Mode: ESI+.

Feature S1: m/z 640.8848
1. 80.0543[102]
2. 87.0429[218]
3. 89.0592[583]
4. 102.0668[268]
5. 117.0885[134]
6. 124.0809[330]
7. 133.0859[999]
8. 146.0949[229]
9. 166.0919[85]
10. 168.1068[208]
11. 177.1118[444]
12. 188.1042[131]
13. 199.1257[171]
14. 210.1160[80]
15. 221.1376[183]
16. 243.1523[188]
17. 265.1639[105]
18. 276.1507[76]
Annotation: Small ions: 89.0592 C4H9O2+, 87.0429 C4H7O2+. Retention 284 s.

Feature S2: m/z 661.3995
1. 80.0540[321]
2. 87.0426[223]
3. 89.0570[434]
4. 101.0589[198] = C5H9O2+
5. 102.0672[181]
6. 117.0903[297] = C6H13O2+
7. 133.0858[999]
8. 144.0752[148]
9. 146.0945[198]
10. 159.1052[132]
11. 161.1173[111] = C8H17O3+
12. 166.0908[116]
13. 168.1063[349]
14. 177.1118[426]
15. 188.1032[156]
16. 221.1368[222]
17. 243.1534[130]
18. 265.1707[164]
Annotation: Ion formula probably C30H61O15+. (p = 0.75). Retention 284 s.
Possible structures for C30H62O16 [M+H-H2O]+ (probability): HO-PEG15-OH, OCCOCCOCCOCCOCCOCCOCCOCCOCCOCCOCCOCCOCCOCCOCCO: 0.30; not listed: 0.70

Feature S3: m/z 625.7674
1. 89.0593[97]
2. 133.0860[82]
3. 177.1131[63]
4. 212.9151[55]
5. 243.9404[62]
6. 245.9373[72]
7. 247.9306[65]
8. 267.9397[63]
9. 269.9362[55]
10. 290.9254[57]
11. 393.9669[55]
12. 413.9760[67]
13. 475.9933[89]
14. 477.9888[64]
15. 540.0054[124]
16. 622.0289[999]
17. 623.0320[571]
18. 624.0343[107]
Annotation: Small ions: 89.0593 C4H9O2+. Retention 284 s.

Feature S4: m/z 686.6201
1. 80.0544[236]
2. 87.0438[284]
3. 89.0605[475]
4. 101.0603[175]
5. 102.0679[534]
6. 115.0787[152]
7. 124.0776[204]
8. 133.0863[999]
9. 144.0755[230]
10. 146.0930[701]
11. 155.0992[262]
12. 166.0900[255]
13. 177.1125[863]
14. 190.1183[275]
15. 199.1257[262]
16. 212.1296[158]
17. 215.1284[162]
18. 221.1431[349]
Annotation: Small ions: 144.0755 C5H10N3O2+, 101.0603 C5H9O2+, 89.0605 C4H9O2+, 87.0438 C4H7O2+. Retention 287 s.

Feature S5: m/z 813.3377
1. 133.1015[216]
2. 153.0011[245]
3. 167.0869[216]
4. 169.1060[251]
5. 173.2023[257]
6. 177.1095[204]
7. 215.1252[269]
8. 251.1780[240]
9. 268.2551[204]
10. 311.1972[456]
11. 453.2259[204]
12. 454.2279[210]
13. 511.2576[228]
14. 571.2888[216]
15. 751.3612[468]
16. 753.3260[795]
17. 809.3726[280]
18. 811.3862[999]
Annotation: Unknown. Retention 339 s.

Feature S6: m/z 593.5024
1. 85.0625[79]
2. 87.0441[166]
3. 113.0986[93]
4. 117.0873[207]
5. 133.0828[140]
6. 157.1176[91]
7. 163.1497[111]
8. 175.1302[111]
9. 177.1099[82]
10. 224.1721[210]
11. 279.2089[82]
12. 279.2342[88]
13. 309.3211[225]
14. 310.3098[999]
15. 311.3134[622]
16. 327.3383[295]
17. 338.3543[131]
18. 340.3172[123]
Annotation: Small ions: 87.0441 C4H7O2+. Retention 518 s.

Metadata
Organism: Homo sapiens
Mass spectrometer: maXis
Study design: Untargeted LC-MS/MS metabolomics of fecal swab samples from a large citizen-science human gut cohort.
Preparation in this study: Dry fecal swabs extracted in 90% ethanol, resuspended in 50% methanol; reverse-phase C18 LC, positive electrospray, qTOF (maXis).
Material: feces
Extract: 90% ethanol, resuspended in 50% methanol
Clinical group: unhealthy (not otherwise specified)
Study: AmericanGut3K dataset
Keywords: Fecal
